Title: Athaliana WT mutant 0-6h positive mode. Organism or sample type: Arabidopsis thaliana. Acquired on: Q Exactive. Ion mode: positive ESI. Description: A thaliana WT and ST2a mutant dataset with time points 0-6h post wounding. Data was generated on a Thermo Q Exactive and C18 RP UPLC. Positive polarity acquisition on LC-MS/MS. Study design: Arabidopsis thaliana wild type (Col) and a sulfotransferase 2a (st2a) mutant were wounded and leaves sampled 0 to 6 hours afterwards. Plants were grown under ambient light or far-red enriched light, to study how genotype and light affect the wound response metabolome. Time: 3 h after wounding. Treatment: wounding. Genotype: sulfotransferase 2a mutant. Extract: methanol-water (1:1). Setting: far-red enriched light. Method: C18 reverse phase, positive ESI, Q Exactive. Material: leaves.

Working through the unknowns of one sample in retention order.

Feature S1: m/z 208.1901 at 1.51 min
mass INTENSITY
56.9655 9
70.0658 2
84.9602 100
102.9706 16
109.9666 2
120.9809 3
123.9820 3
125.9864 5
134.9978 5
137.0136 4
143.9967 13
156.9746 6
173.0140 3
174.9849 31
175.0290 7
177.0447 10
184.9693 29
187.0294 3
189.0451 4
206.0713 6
Likely inorganic or metal-containing ion.

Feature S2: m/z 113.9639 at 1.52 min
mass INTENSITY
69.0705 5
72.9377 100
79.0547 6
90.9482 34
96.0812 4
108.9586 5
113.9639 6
Reads as iron adduct ion (FeC2H4NO+).

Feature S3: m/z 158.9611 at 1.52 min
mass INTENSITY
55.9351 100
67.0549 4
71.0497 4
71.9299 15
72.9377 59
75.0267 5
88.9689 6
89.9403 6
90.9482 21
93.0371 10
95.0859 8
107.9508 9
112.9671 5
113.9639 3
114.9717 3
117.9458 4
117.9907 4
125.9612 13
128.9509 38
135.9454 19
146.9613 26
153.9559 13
Likely inorganic or metal-containing ion.

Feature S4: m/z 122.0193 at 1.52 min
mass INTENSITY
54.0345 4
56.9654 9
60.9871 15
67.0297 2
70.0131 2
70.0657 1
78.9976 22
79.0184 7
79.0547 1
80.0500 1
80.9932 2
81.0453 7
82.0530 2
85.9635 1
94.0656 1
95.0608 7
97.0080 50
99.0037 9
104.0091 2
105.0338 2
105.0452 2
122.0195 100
Formula: undetermined. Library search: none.

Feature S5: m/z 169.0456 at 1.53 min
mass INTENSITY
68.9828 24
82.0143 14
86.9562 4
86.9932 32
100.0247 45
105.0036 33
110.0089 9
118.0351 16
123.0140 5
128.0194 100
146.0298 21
Reads as magnesium adduct ion (MgC5H9N2O3+).

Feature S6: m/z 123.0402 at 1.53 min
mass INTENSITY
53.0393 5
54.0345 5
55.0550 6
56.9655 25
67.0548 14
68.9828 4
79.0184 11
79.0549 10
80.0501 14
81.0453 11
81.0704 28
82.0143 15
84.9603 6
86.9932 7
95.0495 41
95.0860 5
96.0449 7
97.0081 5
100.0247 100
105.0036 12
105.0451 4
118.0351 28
Reads as magnesium adduct ion (MgC4H7N2O+).

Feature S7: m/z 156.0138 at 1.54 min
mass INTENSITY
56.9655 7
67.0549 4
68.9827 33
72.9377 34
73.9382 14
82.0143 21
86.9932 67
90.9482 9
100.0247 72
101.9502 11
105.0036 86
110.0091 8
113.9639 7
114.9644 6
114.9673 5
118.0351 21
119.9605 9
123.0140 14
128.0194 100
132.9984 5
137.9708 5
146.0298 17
Reads as magnesium adduct ion (MgC4H6NO4+). This scan alone may not settle the call.

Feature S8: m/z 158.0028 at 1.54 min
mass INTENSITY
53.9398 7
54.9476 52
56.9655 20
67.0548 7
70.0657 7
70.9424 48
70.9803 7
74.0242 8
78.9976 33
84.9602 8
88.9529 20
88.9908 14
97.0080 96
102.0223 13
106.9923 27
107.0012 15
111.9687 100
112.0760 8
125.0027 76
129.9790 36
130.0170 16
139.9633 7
Formula: undetermined. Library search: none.
